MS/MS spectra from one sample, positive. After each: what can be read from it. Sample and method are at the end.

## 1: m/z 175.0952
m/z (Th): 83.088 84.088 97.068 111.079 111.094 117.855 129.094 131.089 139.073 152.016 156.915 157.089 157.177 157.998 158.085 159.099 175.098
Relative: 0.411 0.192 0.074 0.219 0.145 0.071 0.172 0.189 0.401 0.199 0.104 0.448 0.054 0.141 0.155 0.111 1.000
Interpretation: Ion formula C8H15O4+; adduct and structure open. This scan alone may not settle the call. Some main peaks are unassigned, so the spectrum may be mixed. Retention 2.7 min.

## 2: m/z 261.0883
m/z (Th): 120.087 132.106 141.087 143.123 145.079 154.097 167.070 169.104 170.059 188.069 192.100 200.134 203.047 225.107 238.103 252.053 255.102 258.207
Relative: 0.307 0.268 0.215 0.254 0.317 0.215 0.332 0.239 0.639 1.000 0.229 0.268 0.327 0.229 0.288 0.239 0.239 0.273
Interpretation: Formula candidates: C13H13N2O4+ 0.12. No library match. Retention 2.2 min.

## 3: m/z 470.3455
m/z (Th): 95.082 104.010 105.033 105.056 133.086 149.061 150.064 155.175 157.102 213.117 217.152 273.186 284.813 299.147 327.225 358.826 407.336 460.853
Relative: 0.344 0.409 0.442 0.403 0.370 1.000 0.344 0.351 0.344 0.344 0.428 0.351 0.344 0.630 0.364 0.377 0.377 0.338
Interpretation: Tentative composition C26H48NO6+. This scan alone may not settle the call. Some main peaks are unassigned, so the spectrum may be mixed. Retention 8.0 min.

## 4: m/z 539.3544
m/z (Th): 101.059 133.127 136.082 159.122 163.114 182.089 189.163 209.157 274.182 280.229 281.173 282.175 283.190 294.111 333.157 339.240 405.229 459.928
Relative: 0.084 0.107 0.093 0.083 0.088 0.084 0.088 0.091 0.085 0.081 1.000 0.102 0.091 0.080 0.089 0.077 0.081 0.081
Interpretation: Likely dibutyladipate, CCCCOC(=O)CCCCC(=O)OCCCC (C14H26O4, [2M+Na]+). Class: Fatty Acyls. Another ion of the same compound would help confirm this. Estimated probability 0.72. Retention 5.8 min.
Peak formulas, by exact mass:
101.059 = C5H9O2+
283.190 = C16H27O4+
333.157 = C15H25O8+
339.240 = C16H35O7+

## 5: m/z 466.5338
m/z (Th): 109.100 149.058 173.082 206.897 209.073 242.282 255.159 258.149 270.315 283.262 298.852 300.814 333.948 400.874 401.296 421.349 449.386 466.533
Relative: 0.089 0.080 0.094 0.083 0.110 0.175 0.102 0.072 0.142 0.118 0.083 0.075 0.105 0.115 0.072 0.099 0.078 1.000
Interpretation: Tentative composition C32H68N+. Retention 9.0 min.

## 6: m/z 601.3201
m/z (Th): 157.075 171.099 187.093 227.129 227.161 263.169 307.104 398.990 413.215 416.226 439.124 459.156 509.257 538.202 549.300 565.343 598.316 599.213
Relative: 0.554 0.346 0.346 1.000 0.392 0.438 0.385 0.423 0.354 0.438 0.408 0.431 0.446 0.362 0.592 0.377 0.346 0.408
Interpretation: Precursor loses HCl to 565.343. Formula: undetermined. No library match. Retention 5.3 min.

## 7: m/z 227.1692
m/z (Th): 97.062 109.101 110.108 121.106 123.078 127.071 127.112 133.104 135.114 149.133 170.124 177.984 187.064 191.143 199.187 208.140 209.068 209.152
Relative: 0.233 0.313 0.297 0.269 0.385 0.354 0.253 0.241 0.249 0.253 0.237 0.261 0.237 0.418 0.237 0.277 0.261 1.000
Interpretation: Formula: undetermined. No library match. Retention 3.0 min.

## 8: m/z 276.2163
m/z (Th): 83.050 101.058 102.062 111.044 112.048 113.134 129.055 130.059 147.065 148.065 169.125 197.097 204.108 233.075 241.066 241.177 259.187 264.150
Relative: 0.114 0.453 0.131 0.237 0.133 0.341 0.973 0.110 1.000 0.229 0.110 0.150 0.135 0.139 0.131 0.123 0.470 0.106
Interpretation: Tentative composition C14H30NO4+. Estimated probability 0.80. Retention 5.8 min.
Peak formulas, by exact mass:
83.050 = C5H7O+ (loss of C9H23NO3)
101.058 = C5H9O2+ (loss of C9H21NO2)
111.044 = C6H7O2+ (loss of C8H23NO2)
129.055 = C6H9O3+ (loss of C8H21NO)
147.065 = C6H11O4+ (loss of C8H19N)

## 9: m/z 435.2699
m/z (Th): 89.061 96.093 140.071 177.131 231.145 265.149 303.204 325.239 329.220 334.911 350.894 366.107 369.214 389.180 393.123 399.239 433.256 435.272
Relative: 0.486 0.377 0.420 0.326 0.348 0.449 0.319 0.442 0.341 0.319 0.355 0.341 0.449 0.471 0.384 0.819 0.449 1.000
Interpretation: Low-mass fragments fit 140.071 C7H10NO2+. Formula: undetermined. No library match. Retention 4.7 min.

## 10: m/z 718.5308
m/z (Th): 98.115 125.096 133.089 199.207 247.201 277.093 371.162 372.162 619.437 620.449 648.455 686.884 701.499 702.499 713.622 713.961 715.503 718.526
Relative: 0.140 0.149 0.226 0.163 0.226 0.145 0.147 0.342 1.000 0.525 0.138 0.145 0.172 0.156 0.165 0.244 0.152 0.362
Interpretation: Precursor loses NH3 to 701.499. Formula: undetermined. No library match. Retention 6.4 min.

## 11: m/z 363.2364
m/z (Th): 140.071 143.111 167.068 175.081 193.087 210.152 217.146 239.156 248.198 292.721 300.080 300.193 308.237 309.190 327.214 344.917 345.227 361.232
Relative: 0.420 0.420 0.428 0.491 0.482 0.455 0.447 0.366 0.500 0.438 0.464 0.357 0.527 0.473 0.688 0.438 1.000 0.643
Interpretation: Precursor loses H2O to 345.227, 2 H2O to 327.214. Low-mass fragments fit 140.071 C7H10NO2+. Formula: undetermined. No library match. Retention 3.8 min.

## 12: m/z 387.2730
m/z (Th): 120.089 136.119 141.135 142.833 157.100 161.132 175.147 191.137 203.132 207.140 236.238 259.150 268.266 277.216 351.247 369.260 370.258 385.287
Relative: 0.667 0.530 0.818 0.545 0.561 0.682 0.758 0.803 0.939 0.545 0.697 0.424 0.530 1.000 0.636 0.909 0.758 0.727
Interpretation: Precursor loses H2O to 369.260. Formula: undetermined. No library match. Retention 5.4 min.

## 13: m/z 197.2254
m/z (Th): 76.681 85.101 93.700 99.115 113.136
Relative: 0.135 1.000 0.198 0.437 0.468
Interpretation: Tentative composition C14H29+. This scan alone may not settle the call. Estimated probability 0.77. Retention 7.5 min.
Peak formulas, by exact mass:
85.101 = C6H13+ (loss of C8H16)
99.115 = C7H15+ (loss of C7H14)

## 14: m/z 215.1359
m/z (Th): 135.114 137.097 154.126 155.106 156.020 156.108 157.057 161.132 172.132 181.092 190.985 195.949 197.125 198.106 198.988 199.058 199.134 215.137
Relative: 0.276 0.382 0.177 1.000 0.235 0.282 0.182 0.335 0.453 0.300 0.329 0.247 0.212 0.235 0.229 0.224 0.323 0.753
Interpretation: Precursor loses H2O to 197.125. Formula: undetermined. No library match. Retention 2.6 min.

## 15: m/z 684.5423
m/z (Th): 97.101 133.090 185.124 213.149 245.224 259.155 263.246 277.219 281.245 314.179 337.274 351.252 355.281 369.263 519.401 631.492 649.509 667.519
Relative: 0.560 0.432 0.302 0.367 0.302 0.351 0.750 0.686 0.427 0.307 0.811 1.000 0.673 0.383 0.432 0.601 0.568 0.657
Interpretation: Precursor loses NH3 to 667.519, H2O + NH3 to 649.509. Low-mass fragments fit 97.101 C7H13+. Formula: undetermined. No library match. Retention 8.8 min.

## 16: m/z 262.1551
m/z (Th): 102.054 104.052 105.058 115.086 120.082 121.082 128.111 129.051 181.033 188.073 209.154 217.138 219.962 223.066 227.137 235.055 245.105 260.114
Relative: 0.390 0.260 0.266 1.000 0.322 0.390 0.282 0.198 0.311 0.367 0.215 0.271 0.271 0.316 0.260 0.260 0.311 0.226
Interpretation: Low-mass fragments fit 115.086 C5H11N2O+, 102.054 C4H8NO2+. Formula: undetermined. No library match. Retention 2.1 min.

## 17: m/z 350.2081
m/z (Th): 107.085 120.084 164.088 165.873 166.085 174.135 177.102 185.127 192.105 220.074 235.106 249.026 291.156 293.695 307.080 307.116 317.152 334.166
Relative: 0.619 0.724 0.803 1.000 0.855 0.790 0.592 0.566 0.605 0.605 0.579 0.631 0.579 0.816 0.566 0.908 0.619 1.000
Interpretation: Low-mass fragments fit 107.085 C8H11+. Formula: undetermined. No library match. Retention 2.9 min.

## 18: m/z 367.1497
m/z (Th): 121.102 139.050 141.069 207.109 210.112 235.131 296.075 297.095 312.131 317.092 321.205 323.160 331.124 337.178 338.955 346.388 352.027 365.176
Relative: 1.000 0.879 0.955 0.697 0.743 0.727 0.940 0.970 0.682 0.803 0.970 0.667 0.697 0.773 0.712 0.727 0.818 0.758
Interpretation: Precursor loses CO2 to 323.160. Low-mass fragments fit 121.102 C9H13+. Formula: undetermined. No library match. Retention 2.5 min.

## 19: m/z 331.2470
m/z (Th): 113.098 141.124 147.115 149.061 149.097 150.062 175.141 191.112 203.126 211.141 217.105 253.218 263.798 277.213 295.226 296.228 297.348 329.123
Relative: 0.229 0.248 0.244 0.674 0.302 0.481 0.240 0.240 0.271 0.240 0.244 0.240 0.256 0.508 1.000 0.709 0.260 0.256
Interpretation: Precursor loses 2 H2O to 295.226. Formula: undetermined. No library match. Retention 4.6 min.

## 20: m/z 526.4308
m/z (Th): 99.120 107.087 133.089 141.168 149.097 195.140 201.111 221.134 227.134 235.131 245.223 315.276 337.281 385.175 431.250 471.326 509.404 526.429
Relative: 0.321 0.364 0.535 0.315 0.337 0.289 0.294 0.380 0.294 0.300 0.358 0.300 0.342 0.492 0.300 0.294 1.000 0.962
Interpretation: Tentative composition C27H60NO8+. This scan alone may not settle the call. Some main peaks are unassigned, so the spectrum may be mixed. Retention 6.7 min.

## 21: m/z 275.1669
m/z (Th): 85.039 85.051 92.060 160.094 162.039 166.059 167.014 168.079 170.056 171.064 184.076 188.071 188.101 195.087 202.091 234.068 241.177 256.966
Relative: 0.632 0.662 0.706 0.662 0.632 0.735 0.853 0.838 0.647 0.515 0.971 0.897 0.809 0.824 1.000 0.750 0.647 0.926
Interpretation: Precursor loses H2S to 241.177. Formula: undetermined. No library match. Retention 2.0 min.

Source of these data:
Source: Homo sapiens
Instrument: maXis
Study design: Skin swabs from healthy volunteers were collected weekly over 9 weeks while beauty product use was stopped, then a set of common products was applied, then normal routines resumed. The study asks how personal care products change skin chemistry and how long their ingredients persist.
Sample: treatment: common beauty products applied; clinical group: healthy; material: skin swab, Foot; method: C18 positive ESI, maXis Q-TOF; time: week 5.5
Title: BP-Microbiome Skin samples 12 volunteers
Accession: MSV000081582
